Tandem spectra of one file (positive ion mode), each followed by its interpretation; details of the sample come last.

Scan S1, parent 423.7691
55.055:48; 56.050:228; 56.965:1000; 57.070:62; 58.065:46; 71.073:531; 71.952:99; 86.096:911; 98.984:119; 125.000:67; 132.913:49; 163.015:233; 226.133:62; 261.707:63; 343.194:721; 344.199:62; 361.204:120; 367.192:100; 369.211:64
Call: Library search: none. No confident formula. By mass alone: 86.096 C5H12N+, 57.070 C4H9+, 56.050 C3H6N+. Commonly read as 86.096 (leucine or isoleucine immonium), though other structures fit. Retention 12.3 min.

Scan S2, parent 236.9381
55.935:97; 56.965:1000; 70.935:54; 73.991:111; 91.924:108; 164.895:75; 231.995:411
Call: Likely inorganic or metal-containing ion. Retention 1.0 min.

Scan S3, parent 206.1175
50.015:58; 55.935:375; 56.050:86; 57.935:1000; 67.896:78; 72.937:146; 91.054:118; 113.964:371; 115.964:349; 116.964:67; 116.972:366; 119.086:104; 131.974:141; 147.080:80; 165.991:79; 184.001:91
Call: Tentative composition C12H16NO2+. The call may need more than this one scan. Much of the strong signal is not assigned to this ion. Retention 14.4 min.

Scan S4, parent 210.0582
50.015:510 <C4H2+•>; 51.023:900 <C4H3+>; 53.003:194 <C3HO+>; 53.039:500 <C4H5+>; 55.018:70 <C3H3O+>; 55.054:131 <C4H7+>; 55.935:210; 56.965:1000; 57.070:266 <C4H9+>; 58.065:63 <C3H8N+>; 63.942:300; 69.057:211; 72.937:71; 84.044:64 <C4H6NO+>; 95.049:990 <C6H7O+>; 97.008:188; 102.970:66; 105.033:60 <C7H5O+>; 105.045:164; 116.966:425; 141.000:509 <C6H5O2S+>; 144.961:207; 176.980:84; 185.928:91; 186.965:145; 190.935:65; 203.938:161; 210.058:341 <C10H12NO2S+ precursor>
Call: Composition C10H12NO2S+; not identified further. Another ion of the same compound would help confirm this. Retention 0.8 min.

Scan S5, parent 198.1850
50.016:32; 51.023:18 <C4H3+>; 53.002:39 <C3HO+>; 53.039:32 <C4H5+>; 55.018:69 <C3H3O+>; 55.055:352 <C4H7+>; 56.965:376; 57.070:231 <C4H9+>; 67.054:78 <C5H7+>; 69.070:155 <C5H9+>; 71.085:64 <C5H11+>; 72.044:16 <C3H6NO+>; 74.096:60 <C4H12N+>; 79.054:28 <C6H7+>; 81.070:85 <C6H9+>; 83.086:42 <C6H11+>; 85.101:18 <C6H13+>; 86.060:16 <C4H8NO+>; 91.054:18 <C7H7+>; 91.925:22; 93.070:31 <C7H9+>; 95.049:28 <C6H7O+>; 95.086:63 <C7H11+>; 97.101:28 <C7H13+>; 141.001:29; 149.012:98; 167.022:26; 198.185:1000 <C12H24NO+ precursor>
Call: C12H24NO+; most likely C12H23NO as [M+H]+. No structure assigned. Retention 12.8 min.

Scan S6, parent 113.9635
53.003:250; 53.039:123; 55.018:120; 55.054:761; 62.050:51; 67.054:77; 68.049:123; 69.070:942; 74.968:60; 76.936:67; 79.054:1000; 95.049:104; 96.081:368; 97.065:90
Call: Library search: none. No confident formula. Retention 15.1 min.

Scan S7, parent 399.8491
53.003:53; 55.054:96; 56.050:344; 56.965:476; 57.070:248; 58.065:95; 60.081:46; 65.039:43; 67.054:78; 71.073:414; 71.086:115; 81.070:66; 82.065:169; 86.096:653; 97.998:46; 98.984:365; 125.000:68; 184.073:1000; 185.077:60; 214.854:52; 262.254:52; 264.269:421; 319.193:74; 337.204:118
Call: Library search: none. No confident formula. By mass alone: 86.096 C5H12N+, 82.065 C5H8N+, 81.070 C6H9+, 71.086 C5H11+, 67.054 C5H7+, 58.065 C3H8N+, 57.070 C4H9+, 56.050 C3H6N+, 55.054 C4H7+. Retention 14.5 min.

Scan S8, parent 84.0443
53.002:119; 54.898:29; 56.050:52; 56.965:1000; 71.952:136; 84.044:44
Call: Tentative composition C4H6NO+. The call may need more than this one scan. Much of the strong signal is not assigned to this ion. Retention 3.8 min.

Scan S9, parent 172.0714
55.055:243 <C4H7+>; 55.935:63; 56.037:67; 60.020:34; 71.929:38; 72.044:325 <C3H6NO+>; 72.079:28; 89.071:69 <C3H9N2O+>; 97.008:43; 98.047:44; 111.043:50; 128.045:1000 <C4H6N3O2+>; 129.049:50; 150.014:60; 172.071:477 <C6H10N3O3+ precursor>
Call: Likely Metronidazole, Cc1ncc([N+](=O)[O-])n1CCO (C6H9N3O3, [M+H]+). Class: Azoles. Retention 3.9 min.
Ranked candidates for C6H9N3O3 [M+H]+: Metronidazole, Cc1ncc([N+](=O)[O-])n1CCO (75%) | other (25%)

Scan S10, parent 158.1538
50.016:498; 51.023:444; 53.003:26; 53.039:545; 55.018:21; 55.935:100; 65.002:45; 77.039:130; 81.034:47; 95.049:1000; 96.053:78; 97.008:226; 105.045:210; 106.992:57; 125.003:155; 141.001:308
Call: Tentative composition C9H20NO+. The call may need more than this one scan. Much of the strong signal is not assigned to this ion. Retention 7.1 min.

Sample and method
Organism: Homo sapiens
Instrument: Q Exactive
Material: plasma
Clinical group: first episode psychosis
Data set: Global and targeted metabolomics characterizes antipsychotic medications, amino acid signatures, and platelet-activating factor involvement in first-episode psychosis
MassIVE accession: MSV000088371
